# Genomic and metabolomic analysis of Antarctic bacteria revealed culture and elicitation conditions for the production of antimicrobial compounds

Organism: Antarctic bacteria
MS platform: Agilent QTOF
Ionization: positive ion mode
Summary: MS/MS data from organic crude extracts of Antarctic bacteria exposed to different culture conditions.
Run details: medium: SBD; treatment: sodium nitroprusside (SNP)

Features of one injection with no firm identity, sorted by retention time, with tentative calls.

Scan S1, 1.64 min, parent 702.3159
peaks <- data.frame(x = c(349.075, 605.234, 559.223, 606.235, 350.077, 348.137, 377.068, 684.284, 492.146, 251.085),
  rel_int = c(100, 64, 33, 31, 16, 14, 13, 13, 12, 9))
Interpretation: Best ion formula, uncertain: C34H45N7NaO8+. Another ion of the same compound would help confirm this.

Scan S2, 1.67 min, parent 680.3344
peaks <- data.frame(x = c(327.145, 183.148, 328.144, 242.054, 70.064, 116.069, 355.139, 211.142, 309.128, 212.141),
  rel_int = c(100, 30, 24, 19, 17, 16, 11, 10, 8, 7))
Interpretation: Main product ions: 212.141 C15H18N+, 183.148 C10H19N2O+, 70.064 C4H8N+. Best ion formula, uncertain: C34H46N7O8+.

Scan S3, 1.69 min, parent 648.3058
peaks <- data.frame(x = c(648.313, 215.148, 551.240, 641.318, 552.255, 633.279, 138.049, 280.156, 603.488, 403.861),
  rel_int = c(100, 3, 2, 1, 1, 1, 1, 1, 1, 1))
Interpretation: Likely formula C31H43N7O7 ([M+Na]+, ion C31H43N7NaO7+). Another ion of the same compound would help confirm this.

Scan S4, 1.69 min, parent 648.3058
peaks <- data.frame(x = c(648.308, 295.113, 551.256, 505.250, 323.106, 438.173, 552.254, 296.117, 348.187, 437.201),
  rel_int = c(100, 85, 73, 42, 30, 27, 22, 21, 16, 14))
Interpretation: Best ion formula, uncertain: C31H43N7NaO7+. Another ion of the same compound would help confirm this.

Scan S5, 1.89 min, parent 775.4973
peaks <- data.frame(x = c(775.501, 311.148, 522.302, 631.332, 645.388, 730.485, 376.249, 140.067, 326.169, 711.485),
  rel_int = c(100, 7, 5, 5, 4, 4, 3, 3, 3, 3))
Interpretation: Losses from the precursor: CH2O2 + H2O to 711.485.

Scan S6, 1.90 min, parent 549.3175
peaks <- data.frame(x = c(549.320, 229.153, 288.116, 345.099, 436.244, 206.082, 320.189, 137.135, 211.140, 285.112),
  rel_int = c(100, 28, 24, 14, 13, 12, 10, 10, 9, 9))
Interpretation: Unassigned.

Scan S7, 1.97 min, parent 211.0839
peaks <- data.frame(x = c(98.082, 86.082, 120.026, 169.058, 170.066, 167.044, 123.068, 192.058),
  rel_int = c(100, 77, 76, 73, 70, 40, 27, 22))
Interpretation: Best ion formula, uncertain: C13H11N2O+. This scan alone may not settle the call.

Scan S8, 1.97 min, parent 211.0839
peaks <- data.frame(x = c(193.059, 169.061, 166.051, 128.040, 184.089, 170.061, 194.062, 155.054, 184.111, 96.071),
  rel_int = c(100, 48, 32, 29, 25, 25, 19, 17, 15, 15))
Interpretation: Best ion formula, uncertain: C13H11N2O+. This scan alone may not settle the call. Some main peaks are unassigned, so the spectrum may be mixed.

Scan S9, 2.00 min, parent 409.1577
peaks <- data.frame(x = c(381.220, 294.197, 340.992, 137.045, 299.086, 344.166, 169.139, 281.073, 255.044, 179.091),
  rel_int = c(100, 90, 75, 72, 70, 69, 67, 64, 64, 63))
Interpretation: Best ion formula, uncertain: C22H26NaO6+. This scan alone may not settle the call.

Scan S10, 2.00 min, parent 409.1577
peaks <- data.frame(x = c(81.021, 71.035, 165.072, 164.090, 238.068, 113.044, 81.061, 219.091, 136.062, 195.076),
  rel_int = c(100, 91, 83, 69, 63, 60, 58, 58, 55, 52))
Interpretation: Best ion formula, uncertain: C22H26NaO6+. This scan alone may not settle the call. Some main peaks are unassigned, so the spectrum may be mixed.

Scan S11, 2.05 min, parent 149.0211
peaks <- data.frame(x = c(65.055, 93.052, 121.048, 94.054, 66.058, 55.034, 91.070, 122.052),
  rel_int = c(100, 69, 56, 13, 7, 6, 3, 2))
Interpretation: Best ion formula, uncertain: C8H5O3+. This scan alone may not settle the call. Some main peaks are unassigned, so the spectrum may be mixed.

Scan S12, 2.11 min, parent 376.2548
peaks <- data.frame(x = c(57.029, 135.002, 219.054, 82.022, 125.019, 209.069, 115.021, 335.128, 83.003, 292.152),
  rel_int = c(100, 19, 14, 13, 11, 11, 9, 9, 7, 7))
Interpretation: Best ion formula, uncertain: C21H34N3O3+. This scan alone may not settle the call. Some main peaks are unassigned, so the spectrum may be mixed.

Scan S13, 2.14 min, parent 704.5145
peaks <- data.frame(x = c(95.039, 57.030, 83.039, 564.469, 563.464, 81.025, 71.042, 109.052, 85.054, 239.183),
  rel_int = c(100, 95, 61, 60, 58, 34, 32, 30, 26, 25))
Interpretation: Best ion formula, uncertain: C38H75NO8P+. This scan alone may not settle the call. Some main peaks are unassigned, so the spectrum may be mixed.

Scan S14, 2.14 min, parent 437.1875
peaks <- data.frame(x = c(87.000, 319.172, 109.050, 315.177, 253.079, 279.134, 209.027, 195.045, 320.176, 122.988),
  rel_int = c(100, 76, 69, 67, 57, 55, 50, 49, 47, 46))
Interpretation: Best ion formula, uncertain: C24H30NaO6+. Another ion of the same compound would help confirm this.

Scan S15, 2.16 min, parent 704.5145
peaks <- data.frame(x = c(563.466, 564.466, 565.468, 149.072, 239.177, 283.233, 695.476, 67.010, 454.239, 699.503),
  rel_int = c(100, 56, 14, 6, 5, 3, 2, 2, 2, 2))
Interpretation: Best ion formula, uncertain: C38H75NO8P+. This scan alone may not settle the call.

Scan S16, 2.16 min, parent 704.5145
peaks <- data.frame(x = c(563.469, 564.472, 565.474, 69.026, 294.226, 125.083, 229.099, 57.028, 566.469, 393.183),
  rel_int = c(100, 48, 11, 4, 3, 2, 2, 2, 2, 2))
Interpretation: Probably PE 33:1, C38H74NO8P, as [M+H]+. This scan alone may not settle the call.

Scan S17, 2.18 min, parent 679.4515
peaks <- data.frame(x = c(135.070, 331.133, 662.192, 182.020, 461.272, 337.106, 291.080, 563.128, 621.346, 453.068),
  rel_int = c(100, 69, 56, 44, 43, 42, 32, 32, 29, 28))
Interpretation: Best ion formula, uncertain: C33H68NaO12+. Another ion of the same compound would help confirm this.

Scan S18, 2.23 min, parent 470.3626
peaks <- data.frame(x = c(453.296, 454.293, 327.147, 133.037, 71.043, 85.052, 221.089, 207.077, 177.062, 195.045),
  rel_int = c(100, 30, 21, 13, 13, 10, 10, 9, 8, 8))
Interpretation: Best ion formula, uncertain: C23H52NO8+. This scan alone may not settle the call. Some main peaks are unassigned, so the spectrum may be mixed.

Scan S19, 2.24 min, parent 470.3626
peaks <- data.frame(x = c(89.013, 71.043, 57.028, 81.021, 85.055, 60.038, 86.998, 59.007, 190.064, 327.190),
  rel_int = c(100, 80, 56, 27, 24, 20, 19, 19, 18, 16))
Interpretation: Best ion formula, uncertain: C23H52NO8+. This scan alone may not settle the call. Some main peaks are unassigned, so the spectrum may be mixed.

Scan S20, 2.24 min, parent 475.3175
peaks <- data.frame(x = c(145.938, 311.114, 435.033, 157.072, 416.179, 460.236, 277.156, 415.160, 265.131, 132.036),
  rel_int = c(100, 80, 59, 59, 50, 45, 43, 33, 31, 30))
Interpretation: Best ion formula, uncertain: C23H48NaO8+. Another ion of the same compound would help confirm this.

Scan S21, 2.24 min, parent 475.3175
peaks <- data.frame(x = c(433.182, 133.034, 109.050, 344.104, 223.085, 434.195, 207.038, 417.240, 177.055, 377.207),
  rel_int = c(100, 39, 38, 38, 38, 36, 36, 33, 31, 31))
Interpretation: Best ion formula, uncertain: C23H48NaO8+. Another ion of the same compound would help confirm this.

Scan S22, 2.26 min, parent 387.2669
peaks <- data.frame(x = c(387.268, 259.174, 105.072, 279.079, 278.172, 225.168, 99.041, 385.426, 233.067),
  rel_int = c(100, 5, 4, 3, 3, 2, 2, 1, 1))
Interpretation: The ion is C19H40NaO6+. Another ion of the same compound would help confirm this.

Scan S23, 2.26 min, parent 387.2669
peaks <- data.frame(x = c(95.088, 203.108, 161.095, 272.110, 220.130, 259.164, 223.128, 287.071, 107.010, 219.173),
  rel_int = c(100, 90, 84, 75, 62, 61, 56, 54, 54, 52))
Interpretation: Best ion formula, uncertain: C19H40NaO6+. Another ion of the same compound would help confirm this. Some main peaks are unassigned, so the spectrum may be mixed.

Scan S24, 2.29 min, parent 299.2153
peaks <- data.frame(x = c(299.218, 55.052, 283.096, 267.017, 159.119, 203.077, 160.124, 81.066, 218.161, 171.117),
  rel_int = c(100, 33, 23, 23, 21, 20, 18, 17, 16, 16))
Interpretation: No annotation.

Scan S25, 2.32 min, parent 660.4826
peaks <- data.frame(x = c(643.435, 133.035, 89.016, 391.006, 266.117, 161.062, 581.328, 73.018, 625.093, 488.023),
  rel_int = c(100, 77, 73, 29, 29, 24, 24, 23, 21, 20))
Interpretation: Best ion formula, uncertain: C32H70NO12+. This scan alone may not settle the call.

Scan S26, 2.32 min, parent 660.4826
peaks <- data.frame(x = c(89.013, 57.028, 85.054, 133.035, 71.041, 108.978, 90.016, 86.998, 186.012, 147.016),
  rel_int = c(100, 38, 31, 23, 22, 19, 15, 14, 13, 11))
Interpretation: Best ion formula, uncertain: C32H70NO12+. This scan alone may not settle the call. Some main peaks are unassigned, so the spectrum may be mixed.

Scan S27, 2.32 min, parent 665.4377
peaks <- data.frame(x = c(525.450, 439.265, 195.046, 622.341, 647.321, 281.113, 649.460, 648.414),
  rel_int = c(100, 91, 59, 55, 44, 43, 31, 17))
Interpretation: Best ion formula, uncertain: C32H66NaO12+. Another ion of the same compound would help confirm this.

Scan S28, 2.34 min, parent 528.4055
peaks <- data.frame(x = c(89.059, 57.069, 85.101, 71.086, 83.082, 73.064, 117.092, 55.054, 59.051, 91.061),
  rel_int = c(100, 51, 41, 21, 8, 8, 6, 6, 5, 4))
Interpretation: Assigned ions: 117.092 C6H13O2+, 89.059 C4H9O2+, 85.101 C6H13+, 73.064 C4H9O+, 71.086 C5H11+, 57.069 C4H9+. Tentatively CCCCCCCCCCOCCOCCOCCOCCOCCOCCOCCOCCO or a related isomer (C26H54O9, [M+NH4]+). Likely class: Organooxygen compounds.
Possible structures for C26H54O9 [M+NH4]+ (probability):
- 67% CCCCCCCCCCOCCOCCOCCOCCOCCOCCOCCOCCO
- 33% none of these

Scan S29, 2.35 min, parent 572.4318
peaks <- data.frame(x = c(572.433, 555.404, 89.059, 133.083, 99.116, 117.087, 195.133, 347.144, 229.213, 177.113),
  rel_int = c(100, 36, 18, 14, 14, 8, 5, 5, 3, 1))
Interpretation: Losses from the precursor: NH3 to 555.404. Likely formula C28H58O10 ([M+NH4]+, ion C28H62NO10+). This scan alone may not settle the call.
Possible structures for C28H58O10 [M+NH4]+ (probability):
- 39% CCCCCCCCCCOCCOCCOCCOCCOCCOCCOCCOCCOCCO
- 3% CC(C)CCCCCCCOCCOCCOCCOCCOCCOCCOCCOCCOCCO
- 58% none of these

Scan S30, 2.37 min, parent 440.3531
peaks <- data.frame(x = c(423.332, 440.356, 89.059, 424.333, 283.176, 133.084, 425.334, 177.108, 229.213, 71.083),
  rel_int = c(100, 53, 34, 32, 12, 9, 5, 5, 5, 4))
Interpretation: Fragments: 423.332 C22H47O7+, 89.059 C4H9O2+. Tentatively CCCCCCCCCCOCCOCCOCCOCCOCCOCCO or a related isomer (C22H46O7, [M+NH4]+). Likely class: Organooxygen compounds.
Possible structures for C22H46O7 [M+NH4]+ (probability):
- 60% CCCCCCCCCCOCCOCCOCCOCCOCCOCCO
- 5% CC(C)CCCCCCCOCCOCCOCCOCCOCCOCCO
- 3% CCCCCC(CCC)COCCOCCOCCOCCOCCOCCO
- 32% none of these

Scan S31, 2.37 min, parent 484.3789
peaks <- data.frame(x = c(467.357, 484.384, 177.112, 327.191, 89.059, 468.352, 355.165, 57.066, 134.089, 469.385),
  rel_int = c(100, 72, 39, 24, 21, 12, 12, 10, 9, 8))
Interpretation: Best ion formula, uncertain: C24H54NO8+. This scan alone may not settle the call.
Possible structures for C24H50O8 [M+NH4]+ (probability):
- 24% CCCCCCCCCCOCCOCCOCCOCCOCCOCCOCCO
- 76% none of these

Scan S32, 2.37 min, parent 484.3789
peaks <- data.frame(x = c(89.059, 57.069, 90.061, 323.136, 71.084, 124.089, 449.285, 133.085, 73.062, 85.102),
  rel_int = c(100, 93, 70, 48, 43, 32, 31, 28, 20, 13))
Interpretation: Fragments: 89.059 C4H9O2+, 71.084 C5H11+, 57.069 C4H9+. Tentatively CCCCCCCCCCOCCOCCOCCOCCOCCOCCOCCO or a related isomer (C24H50O8, [M+NH4]+). Likely class: Organooxygen compounds.
Possible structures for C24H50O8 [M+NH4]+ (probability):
- 56% CCCCCCCCCCOCCOCCOCCOCCOCCOCCOCCO
- 3% CC(C)CCCCCCCOCCOCCOCCOCCOCCOCCOCCO
- 41% none of these

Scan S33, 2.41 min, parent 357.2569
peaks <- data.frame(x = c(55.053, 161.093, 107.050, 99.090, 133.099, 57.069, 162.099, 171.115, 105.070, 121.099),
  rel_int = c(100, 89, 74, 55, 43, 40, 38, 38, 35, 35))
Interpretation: Tentatively 2-[2-[2-(2-decoxyethoxy)ethoxy]ethoxy]ethanol, CCCCCCCCCCOCCOCCOCCOCCO or a related isomer (C18H38O5, [M+Na]+). Likely class: Organooxygen compounds. Another ion of the same compound would help confirm this.

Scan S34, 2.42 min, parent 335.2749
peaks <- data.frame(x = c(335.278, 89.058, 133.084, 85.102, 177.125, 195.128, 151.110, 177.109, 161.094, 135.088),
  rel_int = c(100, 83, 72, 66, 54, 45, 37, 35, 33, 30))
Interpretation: Best ion formula, uncertain: C18H39O5+. This scan alone may not settle the call.
